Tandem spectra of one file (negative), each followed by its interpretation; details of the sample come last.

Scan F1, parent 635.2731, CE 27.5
148.040, 260 <C8H6NO2->
150.056, 258 <C8H8NO2->
161.048, 636 <C9H7NO2-•>
175.051, 791 <C9H7N2O2->
232.085, 376 <C12H12N2O3-•>
233.093, 542 <C12H13N2O3->
244.098, 957 <C14H14NO3->
468.177, 999 <C24H26N3O7->
605.262, 305 <C32H37N4O8- (loss of CH2O)>
635.273, 747 <precursor>
Assignment: Ion formula probably C33H39N4O9-. (p = 0.59).

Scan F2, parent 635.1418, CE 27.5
125.025, 333 <C6H5O3->
138.032, 333 <C7H6O3-•>
139.040, 251 <C7H7O3->
153.056, 999 <C8H9O3->
161.024, 347 <C9H5O3->
165.019, 223 <C8H5O4->
169.014, 330 <C7H5O5->
179.035, 230 <C9H7O4->
197.045, 270 <C9H9O5->
483.131, 566 <C25H23O10->
Assignment: Ion formula probably C32H27O14-. (p = 0.87).

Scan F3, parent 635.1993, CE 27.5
125.024, 930 <C6H5O3->
137.025, 217 <C7H5O3->
139.040, 158 <C7H7O3->
165.019, 235 <C8H5O4->
167.035, 268 <C8H7O4->
179.035, 282 <C9H7O4->
219.066, 212 <C12H11O4->
305.067, 999 <C15H13O7->
305.124, 120 <C13H21O8->
329.124, 261 <C15H21O8->
Assignment: Ion formula probably C30H35O15-. (p = 0.68).

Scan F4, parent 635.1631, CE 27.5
71.014, 31
96.970, 23
115.004, 214 <C4H3O4->
121.029, 29
133.014, 999 <C4H5O5->
135.045, 132 <C8H7O2->
167.035, 16
179.035, 318 <C9H7O4->
293.066, 19
295.046, 125 <C13H11O8->
Assignment: Ion C29H31O16-, likely [M-H]- of C29H32O16; structure open. (p = 0.72).

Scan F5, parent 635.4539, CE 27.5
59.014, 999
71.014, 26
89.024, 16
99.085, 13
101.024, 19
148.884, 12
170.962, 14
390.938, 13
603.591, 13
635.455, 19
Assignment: Small ions: 59.014 C2H3O2-. Ranked ion formulas (unconfirmed): C37H63O8- (68% of fragment height). Top candidate: [M-H]- of C37H64O8. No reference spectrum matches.

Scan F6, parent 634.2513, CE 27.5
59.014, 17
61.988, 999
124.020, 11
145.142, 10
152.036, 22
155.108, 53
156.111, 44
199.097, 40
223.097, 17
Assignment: Ranked ion formulas (unconfirmed): C31H40NO13- (86% of fragment height). Under C31H40NO13-: main product ions: 199.097 C10H15O4-, 155.108 C9H15O2-. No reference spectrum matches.

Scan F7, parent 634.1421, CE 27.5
121.029, 13
151.004, 66
178.999, 52
255.030, 35
271.026, 80
300.028, 999 <C15H8O7-•>
301.035, 419 <C15H9O7->
463.088, 450 <C21H19O12->
607.131, 249 <C27H27O16- (loss of HCN)>
Assignment: Ion C28H28NO16-, likely [M-H]- of C28H29NO16; structure open. Likely class: Flavonoids. (p = 0.74).

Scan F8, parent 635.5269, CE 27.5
59.275, 38
77.537, 43
80.787, 37
108.494, 47
109.359, 46
112.756, 42
173.873, 43
218.304, 40
279.233, 999 <C18H31O2->
285.793, 42
Assignment: Ion formula probably C39H71O6-. (p = 0.59).

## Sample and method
Species named by the depositors: Taxus wallichiana var. chinensis
Instrument: Q Exactive
Data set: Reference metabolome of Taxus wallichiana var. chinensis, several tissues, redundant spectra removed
